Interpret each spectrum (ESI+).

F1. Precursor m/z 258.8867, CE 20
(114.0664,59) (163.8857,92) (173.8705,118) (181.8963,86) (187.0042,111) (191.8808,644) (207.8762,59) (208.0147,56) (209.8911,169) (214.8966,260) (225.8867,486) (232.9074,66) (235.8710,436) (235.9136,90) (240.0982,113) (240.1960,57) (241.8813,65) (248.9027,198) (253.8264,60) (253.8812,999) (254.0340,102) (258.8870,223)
Reads as inorganic or metal-containing ion. This scan alone may not settle the call.

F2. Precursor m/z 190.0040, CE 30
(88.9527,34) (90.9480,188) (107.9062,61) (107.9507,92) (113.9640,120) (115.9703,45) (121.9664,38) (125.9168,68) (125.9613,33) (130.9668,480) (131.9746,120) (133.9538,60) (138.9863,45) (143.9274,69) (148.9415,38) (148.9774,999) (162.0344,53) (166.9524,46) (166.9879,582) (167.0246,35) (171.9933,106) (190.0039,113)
Reads as inorganic or metal-containing ion.

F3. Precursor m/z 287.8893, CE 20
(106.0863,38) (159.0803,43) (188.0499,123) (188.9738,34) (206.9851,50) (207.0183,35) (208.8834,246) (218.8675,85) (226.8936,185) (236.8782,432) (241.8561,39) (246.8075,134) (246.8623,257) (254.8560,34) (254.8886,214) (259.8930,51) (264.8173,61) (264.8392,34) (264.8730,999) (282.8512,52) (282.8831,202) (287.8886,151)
Reads as inorganic or metal-containing ion.

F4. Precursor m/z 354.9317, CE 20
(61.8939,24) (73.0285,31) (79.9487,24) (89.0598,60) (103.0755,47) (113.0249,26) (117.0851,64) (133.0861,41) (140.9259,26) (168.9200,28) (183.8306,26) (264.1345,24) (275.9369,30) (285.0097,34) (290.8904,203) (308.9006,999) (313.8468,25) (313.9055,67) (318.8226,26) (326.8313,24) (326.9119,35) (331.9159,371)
Reads as inorganic or metal-containing ion.

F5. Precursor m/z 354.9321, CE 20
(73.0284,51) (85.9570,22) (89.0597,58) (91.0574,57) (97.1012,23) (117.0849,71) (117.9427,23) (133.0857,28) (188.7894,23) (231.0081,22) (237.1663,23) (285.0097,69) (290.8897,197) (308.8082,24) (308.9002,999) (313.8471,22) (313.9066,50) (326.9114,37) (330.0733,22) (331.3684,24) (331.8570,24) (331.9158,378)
Reads as inorganic or metal-containing ion.

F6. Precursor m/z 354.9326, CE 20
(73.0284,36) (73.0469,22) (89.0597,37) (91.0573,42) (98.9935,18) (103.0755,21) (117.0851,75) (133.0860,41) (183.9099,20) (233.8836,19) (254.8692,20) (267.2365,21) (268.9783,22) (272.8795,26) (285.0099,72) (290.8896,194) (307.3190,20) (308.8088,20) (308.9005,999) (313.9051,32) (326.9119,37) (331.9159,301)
Reads as inorganic or metal-containing ion.

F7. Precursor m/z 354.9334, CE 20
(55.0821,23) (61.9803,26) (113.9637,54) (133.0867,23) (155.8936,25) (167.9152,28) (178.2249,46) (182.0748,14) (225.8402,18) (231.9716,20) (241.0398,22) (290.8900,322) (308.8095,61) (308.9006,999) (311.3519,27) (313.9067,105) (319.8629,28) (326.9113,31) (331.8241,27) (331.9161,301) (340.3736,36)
Reads as inorganic or metal-containing ion.

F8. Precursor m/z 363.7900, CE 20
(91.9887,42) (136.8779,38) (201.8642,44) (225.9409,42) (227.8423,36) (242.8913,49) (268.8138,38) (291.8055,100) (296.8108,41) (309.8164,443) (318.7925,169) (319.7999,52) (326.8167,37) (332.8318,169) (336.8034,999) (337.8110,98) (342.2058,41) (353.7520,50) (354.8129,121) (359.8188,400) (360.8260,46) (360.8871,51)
Reads as inorganic or metal-containing ion.

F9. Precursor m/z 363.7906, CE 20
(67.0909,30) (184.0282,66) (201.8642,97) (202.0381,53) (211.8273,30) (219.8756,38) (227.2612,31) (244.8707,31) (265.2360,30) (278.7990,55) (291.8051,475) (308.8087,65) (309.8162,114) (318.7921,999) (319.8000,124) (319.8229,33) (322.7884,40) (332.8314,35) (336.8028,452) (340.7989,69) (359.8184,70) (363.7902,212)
Reads as inorganic or metal-containing ion.

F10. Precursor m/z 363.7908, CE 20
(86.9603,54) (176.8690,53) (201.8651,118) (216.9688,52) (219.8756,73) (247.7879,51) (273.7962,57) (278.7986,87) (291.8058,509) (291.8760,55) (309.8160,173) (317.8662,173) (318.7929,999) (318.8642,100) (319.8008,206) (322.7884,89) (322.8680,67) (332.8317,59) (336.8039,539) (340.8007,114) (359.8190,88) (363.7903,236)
Reads as inorganic or metal-containing ion.

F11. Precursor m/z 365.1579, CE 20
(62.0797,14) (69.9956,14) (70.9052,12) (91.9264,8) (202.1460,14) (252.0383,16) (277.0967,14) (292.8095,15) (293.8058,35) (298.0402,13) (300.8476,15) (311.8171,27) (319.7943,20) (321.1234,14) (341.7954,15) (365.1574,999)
Best ion formula, uncertain: C14H30KO8+. This ion alone may not settle the call.

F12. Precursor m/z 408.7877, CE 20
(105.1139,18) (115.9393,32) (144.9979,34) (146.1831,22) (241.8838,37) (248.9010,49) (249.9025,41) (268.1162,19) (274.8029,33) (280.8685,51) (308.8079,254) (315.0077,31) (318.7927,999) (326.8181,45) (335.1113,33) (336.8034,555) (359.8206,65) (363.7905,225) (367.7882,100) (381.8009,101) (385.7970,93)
Reads as inorganic or metal-containing ion.

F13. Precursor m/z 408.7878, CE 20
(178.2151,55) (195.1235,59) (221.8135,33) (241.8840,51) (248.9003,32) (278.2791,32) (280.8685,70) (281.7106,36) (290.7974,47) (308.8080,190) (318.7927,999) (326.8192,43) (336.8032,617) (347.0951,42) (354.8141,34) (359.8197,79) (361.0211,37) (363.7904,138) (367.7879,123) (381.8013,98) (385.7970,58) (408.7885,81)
Reads as inorganic or metal-containing ion.

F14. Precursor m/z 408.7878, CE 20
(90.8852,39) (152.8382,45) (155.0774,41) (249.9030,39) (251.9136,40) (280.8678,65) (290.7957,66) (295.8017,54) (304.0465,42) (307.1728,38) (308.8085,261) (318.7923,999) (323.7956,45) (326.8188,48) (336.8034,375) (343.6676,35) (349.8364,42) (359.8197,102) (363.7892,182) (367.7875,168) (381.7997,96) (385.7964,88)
Reads as inorganic or metal-containing ion.

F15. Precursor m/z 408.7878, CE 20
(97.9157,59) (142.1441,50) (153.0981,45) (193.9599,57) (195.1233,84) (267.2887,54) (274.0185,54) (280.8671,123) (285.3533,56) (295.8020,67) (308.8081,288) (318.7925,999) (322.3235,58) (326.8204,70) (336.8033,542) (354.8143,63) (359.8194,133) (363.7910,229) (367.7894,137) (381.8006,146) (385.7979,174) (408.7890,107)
Reads as inorganic or metal-containing ion.

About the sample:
Species named by the depositors: Homo sapiens
Project: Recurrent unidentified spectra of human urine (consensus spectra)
